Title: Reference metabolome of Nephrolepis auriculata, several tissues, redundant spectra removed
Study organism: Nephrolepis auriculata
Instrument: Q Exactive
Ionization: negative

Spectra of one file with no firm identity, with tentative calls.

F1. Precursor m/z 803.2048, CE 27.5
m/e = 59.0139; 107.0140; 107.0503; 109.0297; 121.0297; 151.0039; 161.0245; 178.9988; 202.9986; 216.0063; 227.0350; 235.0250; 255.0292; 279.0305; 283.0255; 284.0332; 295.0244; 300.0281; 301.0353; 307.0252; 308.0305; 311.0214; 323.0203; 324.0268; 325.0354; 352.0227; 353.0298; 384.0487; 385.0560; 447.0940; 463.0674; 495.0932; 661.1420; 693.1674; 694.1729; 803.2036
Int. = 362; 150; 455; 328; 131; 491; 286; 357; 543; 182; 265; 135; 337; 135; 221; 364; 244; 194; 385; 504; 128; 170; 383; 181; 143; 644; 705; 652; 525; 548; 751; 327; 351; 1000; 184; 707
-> Best ion formula, uncertain: C37H39O20-.
Peak formulas, by exact mass: 59.0139: C2H3O2-; 107.0503: C7H7O-; 109.0297: C6H5O2-; 121.0297: C7H5O2-; 161.0245: C9H5O3-; 227.0350: C13H7O4-; 235.0250: C11H7O6-; 284.0332: C15H8O6-•; 300.0281: C15H8O7-•; 301.0353: C15H9O7-; 384.0487: C19H12O9-•; 447.0940: C21H19O11-; 463.0674: C24H15O10-; 661.1420: C30H29O17-; 693.1674: C31H33O18-; 803.2036: C37H39O20- (precursor)

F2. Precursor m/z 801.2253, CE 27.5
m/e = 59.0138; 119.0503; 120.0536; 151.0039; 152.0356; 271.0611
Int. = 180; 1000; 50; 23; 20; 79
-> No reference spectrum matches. No confident formula. Small ions: 119.0503 C8H7O-, 59.0138 C2H3O2-.

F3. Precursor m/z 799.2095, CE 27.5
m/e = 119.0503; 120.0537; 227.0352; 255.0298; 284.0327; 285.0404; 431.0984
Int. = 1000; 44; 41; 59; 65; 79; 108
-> Best ion formula, uncertain: C38H39O19-.
Peak formulas, by exact mass: 119.0503: C8H7O-; 227.0352: C13H7O4-; 285.0404: C15H9O6-

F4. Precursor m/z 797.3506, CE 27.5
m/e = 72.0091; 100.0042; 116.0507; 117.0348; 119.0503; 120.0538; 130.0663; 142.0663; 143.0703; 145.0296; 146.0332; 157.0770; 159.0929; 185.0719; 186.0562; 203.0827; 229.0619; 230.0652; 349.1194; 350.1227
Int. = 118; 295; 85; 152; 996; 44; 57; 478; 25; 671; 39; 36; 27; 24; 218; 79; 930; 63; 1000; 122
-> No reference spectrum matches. No confident formula. Small ions: 142.0663 C10H8N-, 130.0663 C9H8N-, 119.0503 C8H7O-, 116.0507 C8H6N-, 100.0042 C3H2NO3-, 72.0091 C2H2NO2-.

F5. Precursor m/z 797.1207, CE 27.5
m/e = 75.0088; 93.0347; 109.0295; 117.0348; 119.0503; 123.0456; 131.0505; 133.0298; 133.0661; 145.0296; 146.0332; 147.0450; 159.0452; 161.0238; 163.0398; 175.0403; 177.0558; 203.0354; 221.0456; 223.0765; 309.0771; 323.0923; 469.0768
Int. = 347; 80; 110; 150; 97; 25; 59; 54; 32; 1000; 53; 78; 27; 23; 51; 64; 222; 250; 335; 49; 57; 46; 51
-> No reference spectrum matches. No confident formula. Small ions: 119.0503 C8H7O-, 109.0295 C6H5O2-, 93.0347 C6H5O-, 75.0088 C2H3O3-.

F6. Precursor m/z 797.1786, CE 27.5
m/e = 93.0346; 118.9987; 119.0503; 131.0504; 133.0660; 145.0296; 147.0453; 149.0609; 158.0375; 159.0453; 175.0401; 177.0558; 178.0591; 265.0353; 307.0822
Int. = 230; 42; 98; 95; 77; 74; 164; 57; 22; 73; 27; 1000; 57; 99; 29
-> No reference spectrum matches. No confident formula. Small ions: 133.0660 C9H9O-, 119.0503 C8H7O-, 93.0346 C6H5O-.

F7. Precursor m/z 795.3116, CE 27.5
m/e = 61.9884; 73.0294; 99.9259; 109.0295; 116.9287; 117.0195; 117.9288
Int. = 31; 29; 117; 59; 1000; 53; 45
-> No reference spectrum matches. No confident formula. Small ions: 117.0195 C4H5O4-, 109.0295 C6H5O2-.

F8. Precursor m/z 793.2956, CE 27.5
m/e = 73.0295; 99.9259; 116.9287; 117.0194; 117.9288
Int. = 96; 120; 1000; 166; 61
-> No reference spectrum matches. No confident formula. Small ions: 117.0194 C4H5O4-, 73.0295 C3H5O2-.

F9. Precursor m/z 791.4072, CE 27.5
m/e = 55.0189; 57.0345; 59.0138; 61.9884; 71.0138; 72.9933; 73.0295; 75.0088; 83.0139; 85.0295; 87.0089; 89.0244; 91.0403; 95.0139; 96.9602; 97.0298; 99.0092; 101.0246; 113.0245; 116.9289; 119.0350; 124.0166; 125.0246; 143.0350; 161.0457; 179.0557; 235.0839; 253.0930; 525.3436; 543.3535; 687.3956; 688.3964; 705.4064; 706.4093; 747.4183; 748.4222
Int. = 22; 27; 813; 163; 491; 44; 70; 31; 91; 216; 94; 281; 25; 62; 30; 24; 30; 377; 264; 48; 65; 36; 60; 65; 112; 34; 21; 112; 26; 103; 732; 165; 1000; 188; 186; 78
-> The ion is C38H63O17-.
Peak formulas, by exact mass: 59.0138: C2H3O2-; 71.0138: C3H3O2-; 72.9933: C2HO3-; 73.0295: C3H5O2-; 83.0139: C4H3O2-; 85.0295: C4H5O2-; 87.0089: C3H3O3-; 89.0244: C3H5O3-; 95.0139: C5H3O2-; 101.0246: C4H5O3-; 113.0245: C5H5O3-; 119.0350: C4H7O4-; 125.0246: C6H5O3-; 143.0350: C6H7O4-; 161.0457: C6H9O5-; 253.0930: C9H17O8-; 747.4183: C37H63O15-

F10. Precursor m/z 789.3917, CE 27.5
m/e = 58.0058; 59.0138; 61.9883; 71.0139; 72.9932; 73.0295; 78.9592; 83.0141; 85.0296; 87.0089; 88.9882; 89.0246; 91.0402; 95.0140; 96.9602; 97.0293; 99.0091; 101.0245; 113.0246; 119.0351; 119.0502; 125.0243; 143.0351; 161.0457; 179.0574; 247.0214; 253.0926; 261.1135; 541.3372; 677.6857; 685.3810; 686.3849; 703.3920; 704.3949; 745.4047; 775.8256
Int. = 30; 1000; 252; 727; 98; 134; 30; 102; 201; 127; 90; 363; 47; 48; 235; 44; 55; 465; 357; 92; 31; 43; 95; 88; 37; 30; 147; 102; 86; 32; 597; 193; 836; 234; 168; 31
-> Best ion formula, uncertain: C38H61O17-.
Peak formulas, by exact mass: 59.0138: C2H3O2-; 71.0139: C3H3O2-; 72.9932: C2HO3-; 73.0295: C3H5O2-; 83.0141: C4H3O2-; 85.0296: C4H5O2-; 87.0089: C3H3O3-; 88.9882: C2HO4-; 89.0246: C3H5O3-; 91.0402: C3H7O3-; 95.0140: C5H3O2-; 97.0293: C5H5O2-; 99.0091: C4H3O3-; 101.0245: C4H5O3-; 113.0246: C5H5O3-; 119.0351: C4H7O4-; 125.0243: C6H5O3-; 143.0351: C6H7O4-; 161.0457: C6H9O5-; 261.1135: C15H17O4-; 685.3810: C35H57O13-; 703.3920: C35H59O14-; 745.4047: C37H61O15-

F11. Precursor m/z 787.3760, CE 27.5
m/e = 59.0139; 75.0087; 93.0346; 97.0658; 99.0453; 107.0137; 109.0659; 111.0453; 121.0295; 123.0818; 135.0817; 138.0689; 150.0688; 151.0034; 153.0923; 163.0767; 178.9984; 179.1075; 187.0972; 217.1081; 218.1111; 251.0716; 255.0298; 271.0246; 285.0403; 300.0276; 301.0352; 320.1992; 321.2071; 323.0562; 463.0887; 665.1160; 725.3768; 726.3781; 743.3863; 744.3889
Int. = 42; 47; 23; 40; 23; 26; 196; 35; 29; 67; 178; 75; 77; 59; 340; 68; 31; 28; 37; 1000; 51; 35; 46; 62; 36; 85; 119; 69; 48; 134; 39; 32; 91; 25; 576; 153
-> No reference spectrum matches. No confident formula. Small ions: 135.0817 C9H11O-, 123.0818 C8H11O-, 109.0659 C7H9O-.

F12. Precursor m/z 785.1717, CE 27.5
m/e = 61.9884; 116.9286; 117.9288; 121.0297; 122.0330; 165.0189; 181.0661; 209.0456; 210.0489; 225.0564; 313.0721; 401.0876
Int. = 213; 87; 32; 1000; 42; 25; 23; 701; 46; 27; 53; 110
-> Best ion formula, uncertain: C40H33O17-.
Peak formulas, by exact mass: 121.0297: C7H5O2-; 209.0456: C10H9O5-; 313.0721: C17H13O6-

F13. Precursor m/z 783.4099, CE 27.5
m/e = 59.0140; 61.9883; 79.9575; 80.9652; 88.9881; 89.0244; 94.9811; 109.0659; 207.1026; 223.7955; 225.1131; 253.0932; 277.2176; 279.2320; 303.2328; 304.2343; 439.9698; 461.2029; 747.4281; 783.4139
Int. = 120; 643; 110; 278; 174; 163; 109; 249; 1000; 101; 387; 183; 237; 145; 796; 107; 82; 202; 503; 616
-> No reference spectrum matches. No confident formula. Small ions: 109.0659 C7H9O-, 89.0244 C3H5O3-, 59.0140 C2H3O2-.

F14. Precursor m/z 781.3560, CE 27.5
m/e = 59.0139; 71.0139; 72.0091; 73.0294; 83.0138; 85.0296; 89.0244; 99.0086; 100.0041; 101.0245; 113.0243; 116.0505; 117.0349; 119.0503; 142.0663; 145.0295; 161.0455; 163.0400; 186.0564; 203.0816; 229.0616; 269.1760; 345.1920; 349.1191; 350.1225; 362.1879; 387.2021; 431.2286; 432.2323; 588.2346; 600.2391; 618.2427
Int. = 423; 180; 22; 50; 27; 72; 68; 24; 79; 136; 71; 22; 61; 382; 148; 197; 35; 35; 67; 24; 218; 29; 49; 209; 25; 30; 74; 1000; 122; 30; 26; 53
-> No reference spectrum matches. No confident formula. Small ions: 142.0663 C10H8N-, 119.0503 C8H7O-, 101.0245 C4H5O3-, 100.0041 C3H2NO3-, 89.0244 C3H5O3-, 85.0296 C4H5O2-, 71.0139 C3H3O2-, 59.0139 C2H3O2-.

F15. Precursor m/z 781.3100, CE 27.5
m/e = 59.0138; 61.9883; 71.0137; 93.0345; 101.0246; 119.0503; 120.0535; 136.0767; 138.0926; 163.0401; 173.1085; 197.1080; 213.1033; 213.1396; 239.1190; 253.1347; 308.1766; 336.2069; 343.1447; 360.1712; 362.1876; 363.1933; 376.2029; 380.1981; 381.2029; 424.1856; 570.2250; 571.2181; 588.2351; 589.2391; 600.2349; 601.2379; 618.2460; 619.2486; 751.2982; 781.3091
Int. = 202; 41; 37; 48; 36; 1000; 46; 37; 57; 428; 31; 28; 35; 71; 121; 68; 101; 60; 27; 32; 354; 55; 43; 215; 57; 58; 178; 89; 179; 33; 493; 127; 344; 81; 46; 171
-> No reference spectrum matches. No confident formula. Small ions: 138.0926 C8H12NO-, 119.0503 C8H7O-, 59.0138 C2H3O2-.

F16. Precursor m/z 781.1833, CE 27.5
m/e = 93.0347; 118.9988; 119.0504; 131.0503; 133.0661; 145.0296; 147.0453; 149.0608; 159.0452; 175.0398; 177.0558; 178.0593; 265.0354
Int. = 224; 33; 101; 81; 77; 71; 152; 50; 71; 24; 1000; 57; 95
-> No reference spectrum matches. No confident formula. Small ions: 131.0503 C9H7O-, 119.0504 C8H7O-, 93.0347 C6H5O-.
